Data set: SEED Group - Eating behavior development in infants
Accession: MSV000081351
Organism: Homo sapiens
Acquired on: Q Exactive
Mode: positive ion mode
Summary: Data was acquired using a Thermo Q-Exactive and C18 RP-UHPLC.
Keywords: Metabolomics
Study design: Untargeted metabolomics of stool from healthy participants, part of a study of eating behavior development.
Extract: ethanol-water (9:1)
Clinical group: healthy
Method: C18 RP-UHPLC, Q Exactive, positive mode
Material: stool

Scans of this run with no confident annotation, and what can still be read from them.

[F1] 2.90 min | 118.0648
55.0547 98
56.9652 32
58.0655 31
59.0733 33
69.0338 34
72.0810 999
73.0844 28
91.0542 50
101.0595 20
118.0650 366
The ion is C8H8N+. Some main peaks are unassigned, so the spectrum may be mixed.

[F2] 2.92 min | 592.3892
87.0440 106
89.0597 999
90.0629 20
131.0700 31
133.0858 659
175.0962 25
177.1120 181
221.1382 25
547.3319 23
C26H58NO13+; most likely C26H54O13 as [M+NH4]+. No structure assigned.
Peaks:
- m/z 87.0440 C4H7O2+
- m/z 89.0597 C4H9O2+
- m/z 177.1120 C8H17O4+
Possible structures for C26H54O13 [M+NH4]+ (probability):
- CCOCCOCCOCCOCCOCCOCCOCCOCCOCCOCCOCCOCCO: 43%
- OCCOCCOCCOCCOCCOCCCCOCCOCCOCCOCCOCCOCCO: 5%
- other: 52%

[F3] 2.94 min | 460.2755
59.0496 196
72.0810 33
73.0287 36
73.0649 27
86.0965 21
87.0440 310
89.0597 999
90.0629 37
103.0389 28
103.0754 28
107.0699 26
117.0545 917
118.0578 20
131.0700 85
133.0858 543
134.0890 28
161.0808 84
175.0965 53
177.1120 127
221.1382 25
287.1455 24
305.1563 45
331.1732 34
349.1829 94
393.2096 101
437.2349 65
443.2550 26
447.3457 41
Tentatively COC(=O)COCCOCCOCCOCCOCCOCCOCCOCCO or a related isomer (C19H38O11, [M+NH4]+).
Peaks:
- m/z 59.0496 C3H7O+
- m/z 87.0440 C4H7O2+
- m/z 89.0597 C4H9O2+
- m/z 117.0545 C5H9O3+
- m/z 131.0700 C6H11O3+
- m/z 161.0808 C7H13O4+
- m/z 175.0965 C8H15O4+
- m/z 177.1120 C8H17O4+
- m/z 393.2096 C18H33O9+ (CH9NO2 lost)
Possible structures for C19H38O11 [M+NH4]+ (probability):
- COC(=O)COCCOCCOCCOCCOCCOCCOCCOCCO: 38%
- O=C(O)CCOCCOCCOCCOCCOCCOCCOCCOCCO: 17%
- other: 45%

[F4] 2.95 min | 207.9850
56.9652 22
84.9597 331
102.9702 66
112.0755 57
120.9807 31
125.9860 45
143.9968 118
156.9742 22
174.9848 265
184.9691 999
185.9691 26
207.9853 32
Reads as inorganic or metal-containing ion.

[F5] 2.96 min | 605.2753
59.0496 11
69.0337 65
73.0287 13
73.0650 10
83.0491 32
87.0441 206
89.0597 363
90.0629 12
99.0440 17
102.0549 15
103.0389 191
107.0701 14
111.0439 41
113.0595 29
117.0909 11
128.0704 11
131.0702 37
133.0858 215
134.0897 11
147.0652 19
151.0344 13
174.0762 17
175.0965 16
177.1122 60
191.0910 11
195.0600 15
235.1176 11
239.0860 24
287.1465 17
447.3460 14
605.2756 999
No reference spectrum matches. Tentative formulas, best first: C23H45N2O16+ (score 0.48, explains 94%). Small ions: 103.0389 C4H7O3+, 89.0597 C4H9O2+, 87.0441 C4H7O2+, 69.0337 C4H5O+. Possible markers: 89.0597 (polyethylene glycol unit).

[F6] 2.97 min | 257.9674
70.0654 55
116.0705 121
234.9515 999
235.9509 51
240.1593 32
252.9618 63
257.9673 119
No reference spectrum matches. No formula scored well.

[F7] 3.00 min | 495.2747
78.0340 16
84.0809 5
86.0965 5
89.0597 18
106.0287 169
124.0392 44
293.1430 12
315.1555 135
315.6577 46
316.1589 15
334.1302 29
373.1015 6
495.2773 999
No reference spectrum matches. No formula scored well. Small ions: 89.0597 C4H9O2+, 78.0340 C5H4N+.

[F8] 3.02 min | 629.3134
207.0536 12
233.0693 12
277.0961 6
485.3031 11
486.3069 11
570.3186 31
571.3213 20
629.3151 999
Tentative composition C26H54KO14+. This ion alone may not settle the call.

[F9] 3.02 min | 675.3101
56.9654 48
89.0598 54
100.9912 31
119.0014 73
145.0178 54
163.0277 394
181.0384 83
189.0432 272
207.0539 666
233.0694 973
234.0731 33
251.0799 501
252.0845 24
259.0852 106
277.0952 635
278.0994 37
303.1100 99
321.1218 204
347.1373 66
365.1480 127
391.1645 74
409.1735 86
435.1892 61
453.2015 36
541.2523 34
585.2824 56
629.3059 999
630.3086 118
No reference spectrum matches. No formula scored well. Losses from the precursor: CH2O2 to 629.3059. Small ions: 89.0598 C4H9O2+.

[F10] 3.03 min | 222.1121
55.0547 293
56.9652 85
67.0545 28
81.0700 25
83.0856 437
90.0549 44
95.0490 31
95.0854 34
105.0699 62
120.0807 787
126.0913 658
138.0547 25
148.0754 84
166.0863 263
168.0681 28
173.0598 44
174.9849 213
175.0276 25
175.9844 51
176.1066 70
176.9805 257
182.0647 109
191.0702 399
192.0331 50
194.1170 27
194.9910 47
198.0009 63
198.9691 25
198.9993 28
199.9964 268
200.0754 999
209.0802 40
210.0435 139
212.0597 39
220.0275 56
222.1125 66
The ion is C12H16NO3+.
Peaks:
- m/z 55.0547 C4H7+
- m/z 83.0856 C6H11+
- m/z 90.0549 C3H8NO2+
- m/z 105.0699 C8H9+
- m/z 120.0807 C8H10N+
- m/z 126.0913 C7H12NO+ (C5H4O2 lost)
- m/z 148.0754 C9H10NO+ (C3H6O2 lost)
- m/z 166.0863 C9H12NO2+ (C3H4O lost)
- m/z 173.0598 C11H9O2+ (CH7NO lost)
- m/z 176.1066 C11H14NO+ (CH2O2 lost)
- m/z 191.0702 C11H11O3+ (CH5N lost)
- m/z 222.1125 precursor

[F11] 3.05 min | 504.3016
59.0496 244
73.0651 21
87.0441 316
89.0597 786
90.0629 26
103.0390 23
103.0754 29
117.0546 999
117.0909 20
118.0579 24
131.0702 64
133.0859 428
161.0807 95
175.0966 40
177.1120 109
[M+NH4]+ of C21H42O12, probably COC(=O)COCCOCCOCCOCCOCCOCCOCCOCCOCCO. Likely class: Carboxylic acids and derivatives.
Peaks:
- m/z 59.0496 C3H7O+
- m/z 87.0441 C4H7O2+
- m/z 89.0597 C4H9O2+
- m/z 117.0546 C5H9O3+
- m/z 131.0702 C6H11O3+
- m/z 161.0807 C7H13O4+
- m/z 177.1120 C8H17O4+
Possible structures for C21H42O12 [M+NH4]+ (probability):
- COC(=O)COCCOCCOCCOCCOCCOCCOCCOCCOCCO: 78%
- other: 22%

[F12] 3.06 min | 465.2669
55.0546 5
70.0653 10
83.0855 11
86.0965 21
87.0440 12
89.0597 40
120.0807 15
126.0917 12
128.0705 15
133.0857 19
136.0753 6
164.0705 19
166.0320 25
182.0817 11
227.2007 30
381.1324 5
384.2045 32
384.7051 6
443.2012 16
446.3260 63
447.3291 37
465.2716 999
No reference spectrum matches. No formula scored well. Small ions: 126.0917 C7H12NO+, 120.0807 C8H10N+, 89.0597 C4H9O2+, 87.0440 C4H7O2+, 86.0965 C5H12N+, 83.0855 C6H11+, 70.0653 C4H8N+, 55.0546 C4H7+. Possible markers: 120.0807 (phenylalanine immonium), 89.0597 (polyethylene glycol unit), 86.0965 (leucine or isoleucine immonium).

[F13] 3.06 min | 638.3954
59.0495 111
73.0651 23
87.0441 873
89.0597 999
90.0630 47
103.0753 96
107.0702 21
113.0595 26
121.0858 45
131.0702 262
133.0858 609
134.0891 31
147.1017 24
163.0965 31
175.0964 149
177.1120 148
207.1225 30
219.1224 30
C27H60NO15+; most likely C27H56O15 as [M+NH4]+. No structure assigned.
Peaks:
- m/z 59.0495 C3H7O+
- m/z 87.0441 C4H7O2+
- m/z 89.0597 C4H9O2+
- m/z 103.0753 C5H11O2+
- m/z 121.0858 C5H13O3+
- m/z 131.0702 C6H11O3+
- m/z 175.0964 C8H15O4+
- m/z 177.1120 C8H17O4+

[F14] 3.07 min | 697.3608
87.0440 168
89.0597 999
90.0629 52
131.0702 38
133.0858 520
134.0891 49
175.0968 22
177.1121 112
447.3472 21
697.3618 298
Tentative composition C32H57O16+. This scan alone may not settle the call.
Peaks:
- m/z 87.0440 C4H7O2+
- m/z 89.0597 C4H9O2+
- m/z 177.1121 C8H17O4+
- m/z 697.3618 precursor

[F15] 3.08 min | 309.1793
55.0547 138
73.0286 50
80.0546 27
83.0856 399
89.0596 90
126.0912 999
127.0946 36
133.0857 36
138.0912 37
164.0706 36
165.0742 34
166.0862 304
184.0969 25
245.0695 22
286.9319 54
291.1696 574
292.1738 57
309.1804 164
Tentative composition C16H25N2O4+. This scan alone may not settle the call.
Peaks:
- m/z 55.0547 C4H7+
- m/z 73.0286 C3H5O2+
- m/z 83.0856 C6H11+
- m/z 126.0912 C7H12NO+
- m/z 166.0862 C9H12NO2+
- m/z 291.1696 C16H23N2O3+ (H2O lost)
- m/z 309.1804 precursor
Possible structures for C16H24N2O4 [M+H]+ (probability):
- COC(=O)C(CC(C)C)NC(=O)C(N)Cc1ccc(O)cc1 (in silico): 10%
- other: 90%
